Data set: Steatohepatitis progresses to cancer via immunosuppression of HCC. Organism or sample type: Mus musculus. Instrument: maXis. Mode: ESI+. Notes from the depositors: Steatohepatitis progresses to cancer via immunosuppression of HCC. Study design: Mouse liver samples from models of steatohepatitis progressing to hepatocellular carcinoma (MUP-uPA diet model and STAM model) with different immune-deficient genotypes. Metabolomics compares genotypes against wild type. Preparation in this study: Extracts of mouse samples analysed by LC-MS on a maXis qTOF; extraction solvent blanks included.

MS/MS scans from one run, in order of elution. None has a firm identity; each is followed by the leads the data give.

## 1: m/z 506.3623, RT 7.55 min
86.0949 : 93
97.1023 : 25
98.9849 : 21 H4O4P+
104.1068 : 396 C5H14NO+
107.0835 : 25
108.0928 : 25
123.1164 : 24 C9H15+
124.9992 : 208 C2H6O4P+
166.0621 : 40 C5H13NO3P+
177.1671 : 32
184.0754 : 420 C12H10NO+
185.0779 : 34
195.0005 : 21
205.1589 : 26 C14H21O+
240.1021 : 40
337.2730 : 104 C21H37O3+
339.2356 : 22
363.2906 : 160 C23H39O3+
364.2929 : 52
497.3540 : 21
503.3528 : 32
504.3455 : 506
506.3615 : 999 precursor
Call: The ion is C26H53NO6P+.

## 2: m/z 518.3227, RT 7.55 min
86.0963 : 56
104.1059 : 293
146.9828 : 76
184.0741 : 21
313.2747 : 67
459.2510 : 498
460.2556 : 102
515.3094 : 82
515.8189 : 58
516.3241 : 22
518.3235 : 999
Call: Tentatively the lipid LPC 16:0 (C24H50NO7P, [M+Na]+).

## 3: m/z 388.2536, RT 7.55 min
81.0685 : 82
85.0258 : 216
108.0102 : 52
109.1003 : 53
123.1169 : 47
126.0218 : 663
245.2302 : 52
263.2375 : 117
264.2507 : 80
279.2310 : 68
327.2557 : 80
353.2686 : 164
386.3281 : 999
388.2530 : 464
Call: Tentative composition C20H38NO4S+.

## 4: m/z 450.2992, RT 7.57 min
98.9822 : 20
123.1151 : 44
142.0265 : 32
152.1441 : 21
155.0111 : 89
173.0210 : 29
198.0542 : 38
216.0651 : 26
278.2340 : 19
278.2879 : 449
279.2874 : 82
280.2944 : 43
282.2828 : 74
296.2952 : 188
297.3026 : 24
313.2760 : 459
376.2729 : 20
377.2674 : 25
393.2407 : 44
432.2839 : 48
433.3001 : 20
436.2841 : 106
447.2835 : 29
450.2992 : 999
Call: The ion is C22H45NO6P+. A better scan would help confirm this.

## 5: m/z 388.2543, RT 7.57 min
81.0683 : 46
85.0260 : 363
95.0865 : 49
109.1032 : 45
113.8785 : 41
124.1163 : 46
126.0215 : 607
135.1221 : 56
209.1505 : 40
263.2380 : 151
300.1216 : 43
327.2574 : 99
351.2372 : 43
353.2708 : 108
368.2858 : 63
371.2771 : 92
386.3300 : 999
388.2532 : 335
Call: The ion is C20H38NO4S+. A better scan would help confirm this. Much of the strong signal is not assigned to this ion.

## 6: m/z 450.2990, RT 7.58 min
98.9825 : 37
142.0241 : 40
155.0108 : 74 C3H8O5P+
198.0507 : 44 C5H13NO5P+
216.0689 : 31
237.1385 : 32
278.2853 : 742 C19H36N+
279.2903 : 81
296.2960 : 169 C19H38NO+
297.3040 : 39
313.2734 : 323 C19H37O3+
376.2570 : 45
407.2548 : 30 C20H40O6P+ loss of C2H5N
432.2892 : 79 C22H43NO5P+ loss of H2O
436.2812 : 99 C21H43NO6P+ loss of CH2
448.3376 : 50
450.2997 : 999 precursor
Call: Probably LPE O-17:2, C22H44NO6P, as [M+H]+.

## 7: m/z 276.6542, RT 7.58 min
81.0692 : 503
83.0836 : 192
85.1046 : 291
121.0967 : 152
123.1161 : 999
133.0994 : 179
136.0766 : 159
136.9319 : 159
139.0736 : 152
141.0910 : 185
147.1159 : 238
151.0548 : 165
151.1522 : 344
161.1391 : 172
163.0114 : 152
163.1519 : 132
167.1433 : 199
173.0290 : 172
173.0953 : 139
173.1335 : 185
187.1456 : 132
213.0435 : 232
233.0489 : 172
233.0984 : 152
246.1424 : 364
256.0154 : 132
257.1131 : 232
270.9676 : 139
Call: No confident match or formula.

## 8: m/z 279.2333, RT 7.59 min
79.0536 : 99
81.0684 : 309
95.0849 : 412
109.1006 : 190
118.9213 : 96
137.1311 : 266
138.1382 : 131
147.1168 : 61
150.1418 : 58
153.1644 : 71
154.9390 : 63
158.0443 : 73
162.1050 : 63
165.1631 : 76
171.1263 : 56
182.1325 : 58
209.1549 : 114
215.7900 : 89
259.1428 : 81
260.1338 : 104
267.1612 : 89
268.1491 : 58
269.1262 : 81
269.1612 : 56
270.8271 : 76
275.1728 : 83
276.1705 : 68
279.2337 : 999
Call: Fragments with one fitting formula: 153.1644 C11H21+, 147.1168 C11H15+, 109.1006 C8H13+, 79.0536 C6H7+.
